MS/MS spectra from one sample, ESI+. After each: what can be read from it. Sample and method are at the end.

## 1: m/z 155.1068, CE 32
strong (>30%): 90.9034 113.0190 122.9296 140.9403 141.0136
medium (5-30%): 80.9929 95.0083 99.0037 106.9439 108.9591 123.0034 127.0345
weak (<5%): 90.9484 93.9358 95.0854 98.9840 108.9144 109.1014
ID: Best ion formula, uncertain: C9H15O2+. Possibly formed in the source. Much of the strong signal is not assigned to this ion. The spectrum may be mixed. RT = 632 s

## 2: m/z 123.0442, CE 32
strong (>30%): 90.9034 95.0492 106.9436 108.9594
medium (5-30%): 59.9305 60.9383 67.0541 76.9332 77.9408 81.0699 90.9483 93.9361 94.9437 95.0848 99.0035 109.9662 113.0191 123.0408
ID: Best ion formula, uncertain: C7H7O2+. This spectrum alone may not be enough to confirm it. Much of the strong signal is not assigned to this ion. The spectrum may be mixed. RT = 632 s

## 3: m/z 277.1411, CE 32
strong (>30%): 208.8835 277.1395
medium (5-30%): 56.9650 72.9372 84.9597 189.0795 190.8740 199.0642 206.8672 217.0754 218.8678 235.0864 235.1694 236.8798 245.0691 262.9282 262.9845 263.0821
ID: Reads as inorganic or metal-containing ion. Estimated probability 0.80. The spectrum may be mixed. RT = 632 s

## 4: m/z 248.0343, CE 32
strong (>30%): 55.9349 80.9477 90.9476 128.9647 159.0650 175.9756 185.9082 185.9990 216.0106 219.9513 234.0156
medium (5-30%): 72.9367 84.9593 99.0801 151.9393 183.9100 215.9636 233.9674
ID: Reads as inorganic or metal-containing ion. Estimated probability 0.80. RT = 632 s

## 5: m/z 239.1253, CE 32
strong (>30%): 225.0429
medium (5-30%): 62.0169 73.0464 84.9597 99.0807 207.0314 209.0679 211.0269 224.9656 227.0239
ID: Reads as siloxane background ion. Estimated probability 0.95. The spectrum may be mixed. RT = 632 s

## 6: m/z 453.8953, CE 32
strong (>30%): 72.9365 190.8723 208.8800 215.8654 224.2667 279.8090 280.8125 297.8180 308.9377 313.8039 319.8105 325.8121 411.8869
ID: Reads as inorganic or metal-containing ion. Estimated probability 0.80. RT = 633 s

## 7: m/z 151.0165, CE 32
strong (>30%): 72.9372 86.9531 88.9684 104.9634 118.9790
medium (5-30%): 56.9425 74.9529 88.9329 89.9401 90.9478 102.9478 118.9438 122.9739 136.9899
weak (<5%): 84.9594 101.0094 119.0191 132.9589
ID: Reads as inorganic or metal-containing ion. Estimated probability 0.80. The spectrum may be mixed. RT = 633 s

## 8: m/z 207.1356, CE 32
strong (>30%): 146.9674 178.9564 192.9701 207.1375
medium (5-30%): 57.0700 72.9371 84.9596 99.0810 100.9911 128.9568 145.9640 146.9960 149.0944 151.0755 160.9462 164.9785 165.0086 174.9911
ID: Small ions: 99.0810 C6H11O+, 57.0700 C4H9+. The spectrum may be mixed. RT = 633 s

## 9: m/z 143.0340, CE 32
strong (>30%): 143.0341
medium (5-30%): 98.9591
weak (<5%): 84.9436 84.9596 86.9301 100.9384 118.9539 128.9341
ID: Reads as inorganic or metal-containing ion. Estimated probability 0.80. The spectrum may be mixed. RT = 633 s

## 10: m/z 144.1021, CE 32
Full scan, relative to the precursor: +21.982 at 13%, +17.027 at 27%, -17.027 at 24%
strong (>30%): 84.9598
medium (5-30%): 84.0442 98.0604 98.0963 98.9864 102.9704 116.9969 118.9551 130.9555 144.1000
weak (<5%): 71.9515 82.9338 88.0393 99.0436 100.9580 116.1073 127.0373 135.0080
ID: The ion is C7H14NO2+. Much of the strong signal is not assigned to this ion. RT = 634 s

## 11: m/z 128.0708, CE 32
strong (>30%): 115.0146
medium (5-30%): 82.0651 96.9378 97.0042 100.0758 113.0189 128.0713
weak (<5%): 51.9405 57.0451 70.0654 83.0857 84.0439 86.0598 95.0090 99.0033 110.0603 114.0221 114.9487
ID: The ion is C6H10NO2+. A better scan would help confirm this. Much of the strong signal is not assigned to this ion. The spectrum may be mixed. RT = 634 s

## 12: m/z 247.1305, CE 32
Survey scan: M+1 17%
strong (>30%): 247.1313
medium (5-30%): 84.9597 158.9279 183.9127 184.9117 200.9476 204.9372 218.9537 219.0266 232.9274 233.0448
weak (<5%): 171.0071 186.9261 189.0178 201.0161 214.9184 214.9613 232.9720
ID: Best ion formula, uncertain: C13H20NaO3+. A better scan would help confirm this. RT = 634 s

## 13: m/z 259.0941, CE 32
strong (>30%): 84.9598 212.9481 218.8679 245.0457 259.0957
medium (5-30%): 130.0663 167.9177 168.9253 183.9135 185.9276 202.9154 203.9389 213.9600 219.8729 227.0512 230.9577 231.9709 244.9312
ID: Reads as inorganic or metal-containing ion. Estimated probability 0.80. The spectrum may be mixed. RT = 634 s

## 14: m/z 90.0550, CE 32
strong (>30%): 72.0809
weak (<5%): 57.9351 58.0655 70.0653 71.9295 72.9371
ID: Best ion formula, uncertain: C3H8NO2+. Possibly formed in the source. Much of the strong signal is not assigned to this ion. The spectrum may be mixed. RT = 634 s

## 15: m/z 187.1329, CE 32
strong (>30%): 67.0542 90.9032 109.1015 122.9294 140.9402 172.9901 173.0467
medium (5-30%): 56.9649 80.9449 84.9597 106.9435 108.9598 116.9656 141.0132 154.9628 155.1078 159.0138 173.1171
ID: Best ion formula, uncertain: C10H19O3+. Much of the strong signal is not assigned to this ion. The spectrum may be mixed. RT = 634 s

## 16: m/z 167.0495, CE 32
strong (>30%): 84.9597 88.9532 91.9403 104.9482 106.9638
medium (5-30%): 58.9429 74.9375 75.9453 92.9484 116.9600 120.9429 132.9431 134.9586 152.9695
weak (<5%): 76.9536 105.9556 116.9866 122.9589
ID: Reads as inorganic or metal-containing ion. Estimated probability 0.80. The spectrum may be mixed. RT = 634 s

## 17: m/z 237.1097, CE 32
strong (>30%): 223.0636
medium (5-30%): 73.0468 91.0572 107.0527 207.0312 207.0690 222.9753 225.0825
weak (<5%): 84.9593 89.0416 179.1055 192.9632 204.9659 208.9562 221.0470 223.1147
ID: Reads as siloxane background ion. Estimated probability 0.95. The spectrum may be mixed. RT = 635 s

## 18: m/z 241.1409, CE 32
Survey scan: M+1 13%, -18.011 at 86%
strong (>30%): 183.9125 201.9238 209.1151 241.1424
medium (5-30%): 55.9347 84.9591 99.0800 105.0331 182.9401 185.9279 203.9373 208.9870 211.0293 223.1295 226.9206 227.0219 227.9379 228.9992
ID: Best ion formula, uncertain: C17H19O+. What was isolated is the M+2 isotope of that ion. RT = 635 s

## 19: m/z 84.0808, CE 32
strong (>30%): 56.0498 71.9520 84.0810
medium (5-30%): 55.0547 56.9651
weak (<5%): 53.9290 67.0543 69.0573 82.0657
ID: The ion is C5H10N+. The spectrum may be mixed. RT = 635 s

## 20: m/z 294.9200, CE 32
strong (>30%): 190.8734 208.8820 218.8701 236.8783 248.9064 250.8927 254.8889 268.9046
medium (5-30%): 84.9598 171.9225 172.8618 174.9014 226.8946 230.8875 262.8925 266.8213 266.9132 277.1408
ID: Reads as inorganic or metal-containing ion. Estimated probability 0.80. The spectrum may be mixed. RT = 635 s

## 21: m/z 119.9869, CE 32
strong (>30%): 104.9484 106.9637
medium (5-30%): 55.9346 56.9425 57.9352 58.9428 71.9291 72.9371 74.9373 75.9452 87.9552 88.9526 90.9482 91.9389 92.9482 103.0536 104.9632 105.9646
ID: Reads as inorganic or metal-containing ion. Estimated probability 0.80. The spectrum may be mixed. RT = 636 s

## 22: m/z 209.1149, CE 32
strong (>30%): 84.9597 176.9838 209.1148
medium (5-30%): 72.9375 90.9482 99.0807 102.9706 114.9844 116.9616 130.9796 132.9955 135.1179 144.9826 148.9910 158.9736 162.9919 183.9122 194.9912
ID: The ion is C10H18NaO3+. Another ion of the same compound would help confirm this. Much of the strong signal is not assigned to this ion. The spectrum may be mixed. RT = 636 s

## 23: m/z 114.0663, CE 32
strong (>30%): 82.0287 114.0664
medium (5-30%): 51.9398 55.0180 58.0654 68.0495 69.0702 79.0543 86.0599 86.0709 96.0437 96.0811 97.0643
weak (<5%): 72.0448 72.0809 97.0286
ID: The ion is C4H8N3O+. The spectrum may be mixed. RT = 636 s

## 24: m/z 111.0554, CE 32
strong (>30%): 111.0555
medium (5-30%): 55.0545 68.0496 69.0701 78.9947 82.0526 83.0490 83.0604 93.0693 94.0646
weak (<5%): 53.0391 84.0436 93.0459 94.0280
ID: Likely formula C5H6N2O ([M+H]+, ion C5H7N2O+). Estimated probability 0.85. The spectrum may be mixed. RT = 636 s.
Peak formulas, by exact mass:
- 53.0391: C4H5+ loss of CH2N2O
- 55.0545: C4H7+ loss of CN2O
- 68.0496: C4H6N+ loss of HNCO
- 83.0604: C4H7N2+ loss of CO
- 84.0436: C4H6NO+ loss of HCN
- 94.0280: C5H4NO+ loss of NH3
- 111.0555: precursor
Chance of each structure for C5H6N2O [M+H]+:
- Imidazole-4-acetaldehyde, O=CCc1c[nH]cn1 0.44
- something else 0.56

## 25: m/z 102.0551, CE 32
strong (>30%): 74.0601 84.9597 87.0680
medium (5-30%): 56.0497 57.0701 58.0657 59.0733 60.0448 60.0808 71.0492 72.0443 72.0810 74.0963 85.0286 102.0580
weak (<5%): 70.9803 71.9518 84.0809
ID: Likely formula C4H7NO2 ([M+H]+, ion C4H8NO2+). The spectrum may be mixed. RT = 636 s

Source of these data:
Sample origin: Homo sapiens
Acquired on: Thermo Q Exactive HF-X Orbitrap
Sample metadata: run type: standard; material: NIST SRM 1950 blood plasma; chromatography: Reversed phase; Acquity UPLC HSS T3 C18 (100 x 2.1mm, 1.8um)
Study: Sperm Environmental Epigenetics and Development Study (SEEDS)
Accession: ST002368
